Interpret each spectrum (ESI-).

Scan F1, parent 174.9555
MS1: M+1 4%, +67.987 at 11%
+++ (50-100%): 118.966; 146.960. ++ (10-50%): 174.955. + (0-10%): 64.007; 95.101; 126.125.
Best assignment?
Reads as calcium adduct ion (CaC3H3O6-). A better scan would help confirm this. RT 206 s. CE 57.

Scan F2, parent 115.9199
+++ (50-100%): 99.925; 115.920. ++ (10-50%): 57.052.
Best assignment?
Likely inorganic or metal-containing ion. A better scan would help confirm this. The spectrum may be mixed. RT 205 s. CE 57.

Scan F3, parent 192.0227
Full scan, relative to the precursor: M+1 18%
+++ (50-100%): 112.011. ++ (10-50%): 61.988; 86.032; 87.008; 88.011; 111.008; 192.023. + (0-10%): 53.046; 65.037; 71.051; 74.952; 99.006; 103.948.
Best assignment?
The ion is C6H7O7-. What was isolated is the M+1 isotope of that ion. RT 206 s. CE 57.

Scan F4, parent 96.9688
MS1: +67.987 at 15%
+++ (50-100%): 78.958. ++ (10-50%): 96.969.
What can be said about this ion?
Tentative composition CH2ClO3-. A better scan would help confirm this. RT 203 s. CE 57.
Peaks: 78.958 CClO2- (H2O lost); 96.969 precursor

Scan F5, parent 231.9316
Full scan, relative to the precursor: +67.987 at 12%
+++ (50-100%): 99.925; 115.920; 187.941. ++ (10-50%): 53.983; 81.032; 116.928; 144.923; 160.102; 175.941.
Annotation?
Likely inorganic or metal-containing ion. RT 204 s. CE 57.

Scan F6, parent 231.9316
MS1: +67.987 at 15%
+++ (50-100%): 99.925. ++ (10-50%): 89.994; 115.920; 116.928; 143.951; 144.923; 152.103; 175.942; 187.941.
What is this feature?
Likely inorganic or metal-containing ion. RT 208 s. CE 57.

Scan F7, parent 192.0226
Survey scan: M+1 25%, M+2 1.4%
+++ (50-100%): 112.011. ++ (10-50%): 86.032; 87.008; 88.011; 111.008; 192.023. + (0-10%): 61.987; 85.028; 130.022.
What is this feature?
The ion is C6H7O7-. What was isolated is the M+1 isotope of that ion. RT 202 s. CE 57.

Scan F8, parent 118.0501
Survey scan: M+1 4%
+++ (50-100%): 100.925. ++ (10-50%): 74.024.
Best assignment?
The ion is C4H8NO3-. A better scan would help confirm this. RT 207 s. CE 57.

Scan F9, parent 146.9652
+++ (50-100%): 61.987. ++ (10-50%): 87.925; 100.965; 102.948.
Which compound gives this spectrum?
Likely inorganic or metal-containing ion. A better scan would help confirm this. The spectrum may be mixed. RT 209 s. CE 57.

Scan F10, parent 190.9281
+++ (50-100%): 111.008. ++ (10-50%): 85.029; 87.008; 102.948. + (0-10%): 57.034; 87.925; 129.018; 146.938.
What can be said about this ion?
Likely inorganic or metal-containing ion. A better scan would help confirm this. The spectrum may be mixed. RT 208 s. CE 57.

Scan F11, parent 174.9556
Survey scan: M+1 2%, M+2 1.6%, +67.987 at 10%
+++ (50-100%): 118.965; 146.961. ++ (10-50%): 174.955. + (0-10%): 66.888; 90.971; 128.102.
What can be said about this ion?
Reads as calcium adduct ion (CaC3H3O6-). RT 202 s. CE 57.

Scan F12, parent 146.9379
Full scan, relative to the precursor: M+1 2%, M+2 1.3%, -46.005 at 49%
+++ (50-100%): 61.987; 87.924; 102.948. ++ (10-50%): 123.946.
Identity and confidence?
Likely inorganic or metal-containing ion. RT 204 s. CE 57.

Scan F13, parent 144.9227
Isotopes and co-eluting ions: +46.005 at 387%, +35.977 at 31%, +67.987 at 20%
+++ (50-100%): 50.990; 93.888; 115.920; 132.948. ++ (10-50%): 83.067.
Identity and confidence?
Likely inorganic or metal-containing ion. RT 205 s. CE 57.

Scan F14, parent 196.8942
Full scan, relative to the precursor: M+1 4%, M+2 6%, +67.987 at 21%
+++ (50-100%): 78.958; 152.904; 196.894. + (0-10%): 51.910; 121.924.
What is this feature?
Likely inorganic or metal-containing ion. RT 209 s. CE 57.

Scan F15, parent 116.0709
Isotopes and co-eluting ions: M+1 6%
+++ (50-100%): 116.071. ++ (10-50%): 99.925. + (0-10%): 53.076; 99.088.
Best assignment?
Tentative composition C5H10NO2-. RT 202 s. CE 57.

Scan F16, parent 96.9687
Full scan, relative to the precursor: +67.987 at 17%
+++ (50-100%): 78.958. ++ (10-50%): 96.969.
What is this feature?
Tentative composition CH2ClO3-. A better scan would help confirm this. RT 208 s. CE 57.
Peaks: 78.958 CClO2- (H2O lost); 96.969 precursor

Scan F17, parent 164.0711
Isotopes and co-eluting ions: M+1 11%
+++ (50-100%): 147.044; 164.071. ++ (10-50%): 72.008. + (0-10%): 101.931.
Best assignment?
C9H10NO2-; most likely C9H11NO2 as [M-H]-. No structure assigned. RT 207 s. CE 57.
Chance of each structure for C9H11NO2 [M-H]-: Phenylalanine, NC(Cc1ccccc1)C(=O)O, p=36%; something else, p=64%
Peaks: 72.008 C2H2NO2- (C7H8 lost); 147.044 C9H7O2- (NH3 lost); 164.071 precursor

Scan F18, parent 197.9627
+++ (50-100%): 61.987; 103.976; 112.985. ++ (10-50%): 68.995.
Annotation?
Reads as salt cluster ion (C2NO5F3Na-). RT 208 s. CE 57.

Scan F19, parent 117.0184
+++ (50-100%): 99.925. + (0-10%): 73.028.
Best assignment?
The ion is C4H5O4-. The spectrum may be mixed. RT 204 s. CE 57.

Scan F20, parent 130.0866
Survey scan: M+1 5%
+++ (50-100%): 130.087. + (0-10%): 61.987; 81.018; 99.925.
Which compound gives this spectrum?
Tentative composition C6H12NO2-. RT 206 s. CE 57.

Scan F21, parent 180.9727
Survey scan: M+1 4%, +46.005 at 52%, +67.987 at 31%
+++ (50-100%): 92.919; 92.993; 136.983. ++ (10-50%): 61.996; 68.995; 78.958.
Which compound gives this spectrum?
[M-H+HCOONa]- of C2HF3O2; best candidate, uncertain: Trifluoroacetic acid, O=C(O)C(F)(F)F. This ion alone may not settle the call. RT 208 s. CE 57.
Peaks: 68.995 CF3-; 136.983 C2HF3NaO2- (CO2 lost)

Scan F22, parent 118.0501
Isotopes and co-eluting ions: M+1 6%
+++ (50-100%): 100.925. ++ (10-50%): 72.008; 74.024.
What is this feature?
The ion is C4H8NO3-. RT 202 s. CE 57.

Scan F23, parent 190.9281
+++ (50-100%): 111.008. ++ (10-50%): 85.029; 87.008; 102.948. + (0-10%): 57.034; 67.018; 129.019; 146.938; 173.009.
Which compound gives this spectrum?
Likely inorganic or metal-containing ion. A better scan would help confirm this. The spectrum may be mixed. RT 204 s. CE 57.

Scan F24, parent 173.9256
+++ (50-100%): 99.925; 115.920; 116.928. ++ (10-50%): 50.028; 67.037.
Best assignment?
Likely metal adduct ion. RT 205 s. CE 57.

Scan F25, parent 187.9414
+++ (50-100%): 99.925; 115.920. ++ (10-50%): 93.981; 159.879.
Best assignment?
Likely inorganic or metal-containing ion. RT 203 s. CE 57.

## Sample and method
Acquired on: Thermo Q Exactive HF hybrid Orbitrap
Sample: dose: 20 µM; treatment: Disopyramidephosphate; material: bacterial growth medium; run type: medium control; medium: Brain Heart Infusion; sample source: bacterial growth media
Study: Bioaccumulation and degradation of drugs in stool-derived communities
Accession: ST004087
